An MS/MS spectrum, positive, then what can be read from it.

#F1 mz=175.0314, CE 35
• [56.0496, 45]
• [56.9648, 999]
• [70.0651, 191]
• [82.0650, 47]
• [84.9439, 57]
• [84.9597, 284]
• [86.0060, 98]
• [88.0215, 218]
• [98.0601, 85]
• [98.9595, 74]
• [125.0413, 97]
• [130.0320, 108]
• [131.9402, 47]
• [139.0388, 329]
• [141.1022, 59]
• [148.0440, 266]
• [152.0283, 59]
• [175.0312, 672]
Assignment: Low-mass fragments fit 98.0601 C5H8NO+. Formula: undetermined. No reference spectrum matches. The spectrum may be mixed. It comes off at 15.0 min.

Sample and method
Mass spectrometer: Thermo Orbitrap ID-X tribrid
Run type: pooled QC
Sample metadata: material: Blood (plasma); chromatography: Reversed phase; Thermo Accucore C18 (100 2.1mm, 2.6um)
Study: Metabolomics of COVID patients
